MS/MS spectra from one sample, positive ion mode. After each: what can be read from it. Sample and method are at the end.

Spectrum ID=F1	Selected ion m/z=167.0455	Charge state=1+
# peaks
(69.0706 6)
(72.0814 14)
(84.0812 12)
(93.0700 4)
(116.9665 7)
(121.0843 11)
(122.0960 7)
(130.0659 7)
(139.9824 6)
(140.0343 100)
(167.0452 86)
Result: Tentatively 6-carbamoylpyridine-2-carboxylic acid, NC(=O)c1cccc(C(=O)O)n1 (C7H6N2O3, [M+H]+). A better scan would help confirm this. Estimated probability 0.67. Retention 237 s. Collision energy 30.
Annotated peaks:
- 140.0343 C6H6NO3+ (HCN lost)
- 167.0452 C7H7N2O3+ precursor
Candidates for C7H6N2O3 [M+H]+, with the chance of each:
- 6-carbamoylpyridine-2-carboxylic acid, NC(=O)c1cccc(C(=O)O)n1 67%
- other 33%

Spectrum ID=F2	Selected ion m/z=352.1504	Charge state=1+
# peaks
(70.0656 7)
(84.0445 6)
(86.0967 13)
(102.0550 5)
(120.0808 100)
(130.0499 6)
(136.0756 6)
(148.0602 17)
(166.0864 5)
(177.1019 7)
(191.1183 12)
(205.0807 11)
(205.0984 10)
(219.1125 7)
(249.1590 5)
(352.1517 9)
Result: Likely Phe-Gly-Glu, NC(Cc1ccccc1)C(=O)NCC(=O)NC(CCC(=O)O)C(=O)O or a close isomer (C16H21N3O6, [M+H]+). Likely class: Polypeptides. Estimated probability 0.73. Retention 254 s. Collision energy 30.
Annotated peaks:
- 70.0656 C4H8N+
- 84.0445 C4H6NO+
- 86.0967 C5H12N+
- 102.0550 C4H8NO2+
- 120.0808 C8H10N+
- 130.0499 C5H8NO3+
- 136.0756 C8H10NO+
- 148.0602 C5H10NO4+
- 166.0864 C9H12NO2+ (C7H10N2O4 lost)
- 177.1019 C10H13N2O+ (C6H9NO5 lost)
- 191.1183 C11H15N2O+ (C5H7NO5 lost)
- 219.1125 C12H15N2O2+ (C4H7NO4 lost)
- 249.1590 C14H21N2O2+ (C2HNO4 lost)
- 352.1517 C16H22N3O6+ precursor
Candidates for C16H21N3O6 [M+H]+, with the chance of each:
- Phe-Gly-Glu, NC(Cc1ccccc1)C(=O)NCC(=O)NC(CCC(=O)O)C(=O)O 73%
- other 27%

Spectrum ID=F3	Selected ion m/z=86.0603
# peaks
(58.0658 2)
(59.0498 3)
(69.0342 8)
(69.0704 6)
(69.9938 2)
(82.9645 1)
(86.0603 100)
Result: Tentatively 2-Pyrrolidinone, OC1=NCCC1 (C4H7NO, [M+H]+). Estimated probability 0.53. The spectrum may be mixed. Retention 219 s. Collision energy 30.
Annotated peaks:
- 58.0658 C3H8N+ (CO lost)
- 59.0498 C3H7O+ (HCN lost)
- 69.0342 C4H5O+ (NH3 lost)
- 86.0603 C4H8NO+ precursor
Candidates, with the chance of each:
- 2-Pyrrolidinone, OC1=NCCC1 as [M+H]+ 53%
- gamma-Aminobutyric acid, NCCCC(=O)O as [M+H-H2O]+ 3%
- other 44%

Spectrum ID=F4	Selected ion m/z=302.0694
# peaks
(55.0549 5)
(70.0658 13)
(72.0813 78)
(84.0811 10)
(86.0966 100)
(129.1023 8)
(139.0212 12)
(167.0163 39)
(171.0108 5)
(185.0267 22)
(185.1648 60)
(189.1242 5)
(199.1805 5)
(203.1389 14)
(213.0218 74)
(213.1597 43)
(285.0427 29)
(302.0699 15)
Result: Ion formula C12H16NO6S+; adduct and structure open. A better scan would help confirm this. Estimated probability 0.96. The spectrum may be mixed. Retention 261 s. Collision energy 30.
Annotated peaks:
- 55.0549 C4H7+
- 70.0658 C4H8N+
- 72.0813 C4H10N+
- 84.0811 C5H10N+
- 86.0966 C5H12N+
- 139.0212 C7H7OS+ (C5H9NO5 lost)
- 167.0163 C8H7O2S+ (C4H9NO4 lost)
- 171.0108 C7H7O3S+ (C5H9NO3 lost)
- 185.0267 C8H9O3S+ (C4H7NO3 lost)
- 213.0218 C9H9O4S+ (C3H7NO2 lost)
- 285.0427 C12H13O6S+ (NH3 lost)
- 302.0699 C12H16NO6S+ precursor
Candidates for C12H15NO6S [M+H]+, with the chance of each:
- NC(CSc1cc(CCC(=O)O)cc(O)c1O)C(=O)O (in silico) 11%
- other 89%

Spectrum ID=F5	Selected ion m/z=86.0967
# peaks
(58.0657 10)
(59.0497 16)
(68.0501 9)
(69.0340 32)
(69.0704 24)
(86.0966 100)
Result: Ion formula C5H12N+; adduct and structure open. A better scan would help confirm this. Retention 218 s. Collision energy 30.

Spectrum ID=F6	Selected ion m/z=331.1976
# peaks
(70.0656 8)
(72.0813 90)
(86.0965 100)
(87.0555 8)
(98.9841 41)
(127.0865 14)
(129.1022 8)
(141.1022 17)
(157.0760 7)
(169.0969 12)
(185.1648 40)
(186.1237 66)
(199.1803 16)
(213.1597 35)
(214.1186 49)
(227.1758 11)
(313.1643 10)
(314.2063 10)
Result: Tentatively Asn-Val-Val, CC(C)C(NC(=O)C(NC(=O)C(N)CC(N)=O)C(C)C)C(=O)O or a related isomer (C14H26N4O5, [M+H]+). Estimated probability 0.52. Retention 257 s. Collision energy 30.
Annotated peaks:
- 70.0656 C4H8N+
- 72.0813 C4H10N+
- 86.0965 C5H12N+
- 87.0555 C3H7N2O+
- 127.0865 C6H11N2O+
- 129.1022 C6H13N2O+
- 141.1022 C7H13N2O+ (C7H14N2O4 lost)
- 157.0760 C10H9N2+ (C4H18N2O5 lost)
- 169.0969 C8H13N2O2+ (C6H14N2O3 lost)
- 185.1648 C10H21N2O+ (C4H6N2O4 lost)
- 186.1237 C8H16N3O2+ (C6H11NO3 lost)
- 199.1803 C11H23N2O+ (C3H4N2O4 lost)
- 213.1597 C11H21N2O2+ (C3H6N2O3 lost)
- 214.1186 C9H16N3O3+ (C5H11NO2 lost)
- 227.1758 C12H23N2O2+ (C2H4N2O3 lost)
Candidates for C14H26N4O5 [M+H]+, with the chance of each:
- Asn-Val-Val, CC(C)C(NC(=O)C(NC(=O)C(N)CC(N)=O)C(C)C)C(=O)O 37%
- other 63%

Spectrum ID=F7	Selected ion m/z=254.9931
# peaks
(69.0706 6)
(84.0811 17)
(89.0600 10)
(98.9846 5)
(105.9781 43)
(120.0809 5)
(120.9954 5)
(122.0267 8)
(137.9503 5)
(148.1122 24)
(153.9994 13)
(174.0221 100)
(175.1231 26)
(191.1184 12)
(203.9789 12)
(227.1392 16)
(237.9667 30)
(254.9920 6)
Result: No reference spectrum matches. No confident formula. Losses from the precursor: NH3 to 237.9667. Retention 232 s. Collision energy 30.

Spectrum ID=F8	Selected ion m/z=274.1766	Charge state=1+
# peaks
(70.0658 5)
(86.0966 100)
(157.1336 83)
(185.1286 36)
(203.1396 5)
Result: Likely formula C12H23N3O4 ([M+H]+, ion C12H24N3O4+). Estimated probability 0.99. Retention 219 s. Collision energy 30.
Annotated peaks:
- 70.0658 C4H8N+
- 86.0966 C5H12N+ (C7H12N2O4 lost)
- 157.1336 C8H17N2O+ (C4H7NO3 lost)
- 185.1286 C9H17N2O2+ (C3H7NO2 lost)
- 203.1396 C9H19N2O3+ (C3H5NO lost)
Candidates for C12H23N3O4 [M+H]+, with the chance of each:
- Ile-Ala-Ala, CCC(C)C(N)C(=O)NC(C)C(=O)NC(C)C(=O)O 13%
- Leu-Ala-Ala, CC(C)CC(N)C(=O)NC(C)C(=O)NC(C)C(=O)O 7%
- Ala-Ile-Ala, CCC(C)C(NC(=O)C(C)N)C(=O)NC(C)C(=O)O 5%
- Ala-Leu-Ala, CC(C)CC(NC(=O)C(C)N)C(=O)NC(C)C(=O)O 3%
- other 72%

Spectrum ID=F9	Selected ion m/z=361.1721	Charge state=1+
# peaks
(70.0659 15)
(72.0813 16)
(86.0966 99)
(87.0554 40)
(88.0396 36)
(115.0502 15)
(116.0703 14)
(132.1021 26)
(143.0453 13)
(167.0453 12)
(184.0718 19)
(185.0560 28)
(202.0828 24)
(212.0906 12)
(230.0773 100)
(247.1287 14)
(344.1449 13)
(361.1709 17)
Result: Likely formula C14H24N4O7 ([M+H]+, ion C14H25N4O7+). Estimated probability 0.98. Retention 236 s. Collision energy 30.
Annotated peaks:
- 70.0659 C4H8N+
- 72.0813 C4H10N+
- 86.0966 C5H12N+
- 87.0554 C3H7N2O+
- 88.0396 C3H6NO2+
- 115.0502 C4H7N2O2+
- 116.0703 C5H10NO2+
- 132.1021 C6H14NO2+
- 143.0453 C5H7N2O3+
- 167.0453 C7H7N2O3+ (C7H18N2O4 lost)
- 184.0718 C7H10N3O3+ (C7H15NO4 lost)
- 185.0560 C7H9N2O4+ (C7H16N2O3 lost)
- 202.0828 C7H12N3O4+ (C7H13NO3 lost)
- 212.0906 C8H12N4O3+•
- 230.0773 C8H12N3O5+ (C6H13NO2 lost)
- 247.1287 C10H19N2O5+ (C4H6N2O2 lost)
- 344.1449 C14H22N3O7+ (NH3 lost)
- 361.1709 C14H25N4O7+ precursor
Candidates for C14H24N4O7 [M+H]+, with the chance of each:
- Asn-Asp-Ile, CCC(C)C(NC(=O)C(CC(=O)O)NC(=O)C(N)CC(N)=O)C(=O)O 30%
- Asn-Asp-Leu, CC(C)CC(NC(=O)C(CC(=O)O)NC(=O)C(N)CC(N)=O)C(=O)O 3%
- other 67%

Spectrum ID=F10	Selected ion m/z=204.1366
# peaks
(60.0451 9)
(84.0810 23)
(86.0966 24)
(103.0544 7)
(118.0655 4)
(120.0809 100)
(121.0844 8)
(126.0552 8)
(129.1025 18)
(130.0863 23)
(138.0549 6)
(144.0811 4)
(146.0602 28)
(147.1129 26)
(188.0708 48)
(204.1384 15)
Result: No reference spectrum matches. No confident formula. Low-mass fragments fit 120.0809 C8H10N+, 103.0544 C8H7+, 86.0966 C5H12N+, 84.0810 C5H10N+. Possible markers: 120.0809 (phenylalanine immonium), 86.0966 (leucine or isoleucine immonium), 84.0810 (lysine or pipecolate immonium). Retention 247 s. Collision energy 30.

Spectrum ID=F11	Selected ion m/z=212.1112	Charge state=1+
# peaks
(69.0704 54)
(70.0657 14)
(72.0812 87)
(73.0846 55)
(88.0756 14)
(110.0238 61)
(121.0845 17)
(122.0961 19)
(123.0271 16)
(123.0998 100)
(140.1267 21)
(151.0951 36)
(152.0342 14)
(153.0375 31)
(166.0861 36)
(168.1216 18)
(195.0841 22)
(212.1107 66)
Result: Ion formula C10H15N2O3+; adduct and structure open. What was isolated is the M+1 isotope of that ion. Retention 228 s. Collision energy 30.

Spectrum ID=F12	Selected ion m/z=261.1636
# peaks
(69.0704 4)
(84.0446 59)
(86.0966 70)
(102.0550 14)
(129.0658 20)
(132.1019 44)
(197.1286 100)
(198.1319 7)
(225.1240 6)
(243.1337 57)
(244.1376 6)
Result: Likely formula C11H21N3O4 ([M+H]+, ion C11H22N3O4+). Likely class: Carboxylic acids and derivatives. What was isolated is the M+1 isotope of that ion. Estimated probability 0.92. The spectrum may be mixed. Retention 203 s. Collision energy 30.

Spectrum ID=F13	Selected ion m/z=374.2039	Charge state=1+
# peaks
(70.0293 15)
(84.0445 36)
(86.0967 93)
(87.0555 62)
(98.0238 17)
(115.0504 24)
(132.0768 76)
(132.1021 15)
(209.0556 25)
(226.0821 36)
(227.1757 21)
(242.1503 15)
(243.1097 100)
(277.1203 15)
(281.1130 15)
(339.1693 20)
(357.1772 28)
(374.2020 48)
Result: Tentatively Asn-Gln-Ile, CCC(C)C(NC(=O)C(CCC(N)=O)NC(=O)C(N)CC(N)=O)C(=O)O or a related isomer (C15H27N5O6, [M+H]+). Likely class: Polypeptides. Estimated probability 0.51. Retention 231 s. Collision energy 30.
Annotated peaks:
- 70.0293 C3H4NO+
- 84.0445 C4H6NO+
- 86.0967 C5H12N+
- 87.0555 C3H7N2O+
- 98.0238 C4H4NO2+
- 115.0504 C4H7N2O2+
- 132.0768 C4H10N3O2+
- 132.1021 C6H14NO2+
- 226.0821 C9H12N3O4+ (C6H16N2O2 lost)
- 227.1757 C12H23N2O2+ (C3H5N3O4 lost)
- 242.1503 C11H20N3O3+ (C4H8N2O3 lost)
- 243.1097 C9H15N4O4+ (C6H13NO2 lost)
- 281.1130 C13H17N2O5+ (C2H11N3O lost)
- 357.1772 C15H25N4O6+ (NH3 lost)
- 374.2020 C15H28N5O6+ precursor
Candidates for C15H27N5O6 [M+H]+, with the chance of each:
- Asn-Gln-Ile, CCC(C)C(NC(=O)C(CCC(N)=O)NC(=O)C(N)CC(N)=O)C(=O)O 20%
- Asn-Gln-Leu, CC(C)CC(NC(=O)C(CCC(N)=O)NC(=O)C(N)CC(N)=O)C(=O)O 11%
- other 69%

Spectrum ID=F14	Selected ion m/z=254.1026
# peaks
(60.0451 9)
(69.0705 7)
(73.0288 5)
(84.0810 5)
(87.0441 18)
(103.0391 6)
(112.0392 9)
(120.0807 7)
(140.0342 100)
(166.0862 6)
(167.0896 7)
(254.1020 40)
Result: Likely formula C12H15NO5 ([M+H]+, ion C12H16NO5+). Estimated probability 0.84. Retention 252 s. Collision energy 30.
Annotated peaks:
- 60.0451 C2H6NO+ (C10H10O4 lost)
- 69.0705 C5H9+ (C7H7NO5 lost)
- 73.0288 C3H5O2+ (C9H11NO3 lost)
- 84.0810 C5H10N+ (C7H6O5 lost)
- 87.0441 C4H7O2+ (C8H9NO3 lost)
- 103.0391 C4H7O3+ (C8H9NO2 lost)
- 112.0392 C5H6NO2+ (C7H10O3 lost)
- 120.0807 C8H10N+ (C4H6O5 lost)
- 140.0342 C6H6NO3+ (C6H10O2 lost)
- 166.0862 C9H12NO2+ (C3H4O3 lost)
- 254.1020 C12H16NO5+ precursor

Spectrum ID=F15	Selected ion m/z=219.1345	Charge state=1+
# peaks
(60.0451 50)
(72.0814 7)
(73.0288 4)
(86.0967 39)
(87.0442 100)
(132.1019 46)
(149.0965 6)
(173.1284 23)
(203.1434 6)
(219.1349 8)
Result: Tentatively Serylleucine, CC(C)CC(NC(=O)C(N)CO)C(=O)O or a related isomer (C9H18N2O4, [M+H]+). Likely class: Carboxylic acids and derivatives. Estimated probability 0.62. The spectrum may be mixed. Retention 237 s. Collision energy 30.
Annotated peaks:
- 60.0451 C2H6NO+ (C7H13NO3 lost)
- 72.0814 C4H10N+ (C5H9NO4 lost)
- 73.0288 C3H5O2+ (C6H14N2O2 lost)
- 86.0967 C5H12N+ (C4H7NO4 lost)
- 87.0442 C4H7O2+ (C5H12N2O2 lost)
- 132.1019 C6H14NO2+ (C3H5NO2 lost)
- 173.1284 C8H17N2O2+ (CH2O2 lost)
- 219.1349 C9H19N2O4+ precursor
Candidates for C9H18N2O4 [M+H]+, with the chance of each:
- Serylleucine, CC(C)CC(NC(=O)C(N)CO)C(=O)O 42%
- Ser-Ile, CCC(C)C(NC(=O)C(N)CO)C(=O)O 8%
- other 50%

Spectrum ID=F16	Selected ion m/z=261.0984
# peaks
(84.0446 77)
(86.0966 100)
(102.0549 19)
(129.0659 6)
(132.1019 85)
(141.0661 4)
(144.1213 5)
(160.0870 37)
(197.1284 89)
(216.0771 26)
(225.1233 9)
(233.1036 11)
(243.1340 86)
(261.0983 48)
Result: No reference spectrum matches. No confident formula. Low-mass fragments fit 160.0870 C9H10N3+, 132.1019 C6H14NO2+, 129.0659 C5H9N2O2+, 102.0549 C4H8NO2+, 86.0966 C5H12N+, 84.0446 C4H6NO+. Possible markers: 86.0966 (leucine or isoleucine immonium), 84.0446 (glutamate or glutamine fragment). The spectrum may be mixed. Retention 221 s. Collision energy 30.

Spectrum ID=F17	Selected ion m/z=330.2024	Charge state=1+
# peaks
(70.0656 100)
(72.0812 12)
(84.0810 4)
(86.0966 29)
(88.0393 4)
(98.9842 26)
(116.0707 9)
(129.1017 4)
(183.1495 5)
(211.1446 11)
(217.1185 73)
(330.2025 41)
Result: Tentatively Ile-Pro-Thr, CCC(C)C(N)C(=O)N1CCCC1C(=O)NC(C(=O)O)C(C)O or a related isomer (C15H27N3O5, [M+H]+). Estimated probability 0.59. Retention 262 s. Collision energy 30.
Annotated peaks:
- 70.0656 C4H8N+
- 72.0812 C4H10N+
- 84.0810 C5H10N+
- 86.0966 C5H12N+
- 88.0393 C3H6NO2+
- 116.0707 C5H10NO2+
- 129.1017 C6H13N2O+
- 183.1495 C10H19N2O+ (C5H9NO4 lost)
- 211.1446 C11H19N2O2+ (C4H9NO3 lost)
- 217.1185 C9H17N2O4+ (C6H11NO lost)
- 330.2025 C15H28N3O5+ precursor
Candidates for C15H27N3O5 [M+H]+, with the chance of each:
- Ile-Pro-Thr, CCC(C)C(N)C(=O)N1CCCC1C(=O)NC(C(=O)O)C(C)O 59%
- Leu-Pro-Thr, CC(C)CC(N)C(=O)N1CCCC1C(=O)NC(C(=O)O)C(C)O 12%
- other 29%

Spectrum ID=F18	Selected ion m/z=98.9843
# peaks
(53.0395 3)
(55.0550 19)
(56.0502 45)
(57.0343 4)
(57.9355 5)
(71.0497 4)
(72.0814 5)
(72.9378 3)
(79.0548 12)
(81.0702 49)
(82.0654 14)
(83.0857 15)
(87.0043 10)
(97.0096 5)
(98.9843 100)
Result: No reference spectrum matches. No confident formula. The spectrum may be mixed. Retention 233 s. Collision energy 30.

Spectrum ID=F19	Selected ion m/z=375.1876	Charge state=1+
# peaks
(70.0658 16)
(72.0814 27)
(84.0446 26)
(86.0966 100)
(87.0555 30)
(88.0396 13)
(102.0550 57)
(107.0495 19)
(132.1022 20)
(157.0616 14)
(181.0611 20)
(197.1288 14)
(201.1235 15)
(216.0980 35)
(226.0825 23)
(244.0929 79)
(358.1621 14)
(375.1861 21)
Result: Tentatively Asn-Glu-Ile, CCC(C)C(NC(=O)C(CCC(=O)O)NC(=O)C(N)CC(N)=O)C(=O)O or a related isomer (C15H26N4O7, [M+H]+). Estimated probability 0.52. Retention 247 s. Collision energy 30.
Annotated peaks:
- 70.0658 C4H8N+
- 72.0814 C4H10N+
- 84.0446 C4H6NO+
- 86.0966 C5H12N+
- 87.0555 C3H7N2O+
- 88.0396 C3H6NO2+
- 102.0550 C4H8NO2+
- 107.0495 C7H7O+
- 132.1022 C6H14NO2+
- 157.0616 C6H9N2O3+
- 181.0611 C8H9N2O3+ (C7H18N2O4 lost)
- 197.1288 C10H17N2O2+ (C5H10N2O5 lost)
- 201.1235 C9H17N2O3+ (C6H10N2O4 lost)
- 216.0980 C8H14N3O4+ (C7H13NO3 lost)
- 226.0825 C9H12N3O4+ (C6H15NO3 lost)
- 244.0929 C9H14N3O5+ (C6H13NO2 lost)
- 358.1621 C15H24N3O7+ (NH3 lost)
- 375.1861 C15H27N4O7+ precursor
Candidates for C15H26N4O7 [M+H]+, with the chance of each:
- Asn-Glu-Ile, CCC(C)C(NC(=O)C(CCC(=O)O)NC(=O)C(N)CC(N)=O)C(=O)O 34%
- Asn-Glu-Leu, CC(C)CC(NC(=O)C(CCC(=O)O)NC(=O)C(N)CC(N)=O)C(=O)O 3%
- other 63%

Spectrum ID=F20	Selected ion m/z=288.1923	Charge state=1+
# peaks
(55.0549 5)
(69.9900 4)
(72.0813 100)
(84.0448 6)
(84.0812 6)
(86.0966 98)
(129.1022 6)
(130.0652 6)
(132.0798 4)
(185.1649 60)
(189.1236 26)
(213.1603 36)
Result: Tentatively Ile-Val-Gly, CCC(C)C(N)C(=O)NC(C(=O)NCC(=O)O)C(C)C or a related isomer (C13H25N3O4, [M+H]+). Likely class: Polypeptides. Estimated probability 0.51. Retention 241 s. Collision energy 30.
Annotated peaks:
- 55.0549 C4H7+
- 72.0813 C4H10N+
- 84.0448 C4H6NO+
- 84.0812 C5H10N+
- 86.0966 C5H12N+
- 129.1022 C6H13N2O+ (C7H13NO3 lost)
- 130.0652 C9H8N+ (C4H18N2O4 lost)
- 185.1649 C10H21N2O+ (C3H5NO3 lost)
- 189.1236 C8H17N2O3+ (C5H9NO lost)
- 213.1603 C11H21N2O2+ (C2H5NO2 lost)
Candidates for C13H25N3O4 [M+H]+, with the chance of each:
- Ile-Val-Gly, CCC(C)C(N)C(=O)NC(C(=O)NCC(=O)O)C(C)C 40%
- Val-Ile-Gly, CCC(C)C(NC(=O)C(N)C(C)C)C(=O)NCC(=O)O 4%
- other 56%

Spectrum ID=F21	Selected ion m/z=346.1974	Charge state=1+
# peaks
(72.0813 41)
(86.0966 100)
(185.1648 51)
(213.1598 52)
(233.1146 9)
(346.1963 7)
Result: Likely formula C15H27N3O6 ([M+H]+, ion C15H28N3O6+). Estimated probability 0.97. Retention 207 s. Collision energy 30.
Annotated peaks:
- 72.0813 C4H10N+
- 86.0966 C5H12N+
- 185.1648 C10H21N2O+ (C5H7NO5 lost)
- 213.1598 C11H21N2O2+ (C4H7NO4 lost)
- 346.1963 C15H28N3O6+ precursor
Candidates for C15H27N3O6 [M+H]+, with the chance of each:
- Leu-Val-Asp, CC(C)CC(N)C(=O)NC(C(=O)NC(CC(=O)O)C(=O)O)C(C)C 30%
- Ile-Val-Asp, CCC(C)C(N)C(=O)NC(C(=O)NC(CC(=O)O)C(=O)O)C(C)C 10%
- other 60%

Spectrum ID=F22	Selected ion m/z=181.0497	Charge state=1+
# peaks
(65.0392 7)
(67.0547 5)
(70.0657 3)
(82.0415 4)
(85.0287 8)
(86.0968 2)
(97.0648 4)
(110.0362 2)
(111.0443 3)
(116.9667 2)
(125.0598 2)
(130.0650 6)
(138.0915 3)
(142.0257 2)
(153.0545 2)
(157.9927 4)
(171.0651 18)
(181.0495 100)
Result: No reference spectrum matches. No confident formula. Losses from the precursor: CO to 153.0545. Low-mass fragments fit 153.0545 C8H9O3+, 130.0650 C9H8N+, 125.0598 C7H9O2+, 111.0443 C6H7O2+, 85.0287 C4H5O2+, 67.0547 C5H7+, 65.0392 C5H5+. Possible markers: 130.0650 (indole methylene). Retention 243 s. Collision energy 30.

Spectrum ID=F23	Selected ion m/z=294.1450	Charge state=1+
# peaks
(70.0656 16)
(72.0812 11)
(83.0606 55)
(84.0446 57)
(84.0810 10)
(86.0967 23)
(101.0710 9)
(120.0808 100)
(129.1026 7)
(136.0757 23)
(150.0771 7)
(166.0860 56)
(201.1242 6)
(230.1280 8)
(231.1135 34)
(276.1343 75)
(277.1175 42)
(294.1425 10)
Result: Tentatively Gln-Phe, NC(=O)CCC(N)C(=O)NC(Cc1ccccc1)C(=O)O or a related isomer (C14H19N3O4, [M+H]+). Estimated probability 0.69. Retention 258 s. Collision energy 30.
Annotated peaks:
- 70.0656 C4H8N+
- 72.0812 C4H10N+
- 83.0606 C4H7N2+
- 84.0446 C4H6NO+
- 84.0810 C5H10N+
- 86.0967 C5H12N+
- 101.0710 C4H9N2O+ (C10H11NO3 lost)
- 120.0808 C8H10N+ (C6H10N2O4 lost)
- 129.1026 C6H13N2O+ (C8H7NO3 lost)
- 136.0757 C8H10NO+ (C6H10N2O3 lost)
- 150.0771 C5H12NO4+ (C9H8N2 lost)
- 166.0860 C9H12NO2+ (C5H8N2O2 lost)
- 201.1242 C9H17N2O3+ (C5H3NO lost)
- 230.1280 C13H16N3O+ (CH2O2 + H2O lost)
- 231.1135 C13H15N2O2+ (CH5NO2 lost)
- 276.1343 C14H18N3O3+ (H2O lost)
- 277.1175 C14H17N2O4+ (NH3 lost)
- 294.1425 C14H20N3O4+ precursor
Candidates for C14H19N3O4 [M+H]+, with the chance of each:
- Gln-Phe, NC(=O)CCC(N)C(=O)NC(Cc1ccccc1)C(=O)O 69%
- other 31%

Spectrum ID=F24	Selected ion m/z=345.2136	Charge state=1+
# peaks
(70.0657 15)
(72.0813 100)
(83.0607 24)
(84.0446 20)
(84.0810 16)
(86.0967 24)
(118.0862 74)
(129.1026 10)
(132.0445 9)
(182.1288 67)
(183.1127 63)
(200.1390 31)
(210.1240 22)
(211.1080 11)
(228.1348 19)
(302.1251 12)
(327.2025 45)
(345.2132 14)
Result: Tentatively Gln-Val-Val, CC(C)C(NC(=O)C(NC(=O)C(N)CCC(N)=O)C(C)C)C(=O)O or a related isomer (C15H28N4O5, [M+H]+). Estimated probability 0.51. Retention 252 s. Collision energy 30.
Annotated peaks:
- 70.0657 C4H8N+
- 72.0813 C4H10N+
- 83.0607 C4H7N2+
- 84.0446 C4H6NO+
- 84.0810 C5H10N+
- 86.0967 C5H12N+
- 118.0862 C5H12NO2+
- 129.1026 C6H13N2O+
- 132.0445 C8H6NO+
- 182.1288 C9H16N3O+ (C6H13NO4 lost)
- 183.1127 C9H15N2O2+ (C6H14N2O3 lost)
- 200.1390 C9H18N3O2+ (C6H11NO3 lost)
- 210.1240 C10H16N3O2+ (C5H13NO3 lost)
- 211.1080 C10H15N2O3+ (C5H14N2O2 lost)
- 228.1348 C10H18N3O3+ (C5H11NO2 lost)
- 327.2025 C15H27N4O4+ (H2O lost)
- 345.2132 C15H29N4O5+ precursor
Candidates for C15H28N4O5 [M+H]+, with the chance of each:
- Gln-Val-Val, CC(C)C(NC(=O)C(NC(=O)C(N)CCC(N)=O)C(C)C)C(=O)O 39%
- other 61%

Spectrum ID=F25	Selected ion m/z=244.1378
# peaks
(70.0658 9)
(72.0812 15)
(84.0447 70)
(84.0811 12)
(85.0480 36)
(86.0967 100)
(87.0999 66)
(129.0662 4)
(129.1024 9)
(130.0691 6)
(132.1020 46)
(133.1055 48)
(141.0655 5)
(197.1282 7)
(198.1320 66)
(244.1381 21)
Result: Likely formula C11H18N2O4 ([M+H]+, ion C11H19N2O4+). What was isolated is the M+1 isotope of that ion. Estimated probability 0.74. Retention 233 s. Collision energy 30.

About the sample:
MS platform: Thermo Scientific Q Exactive Plus
Repository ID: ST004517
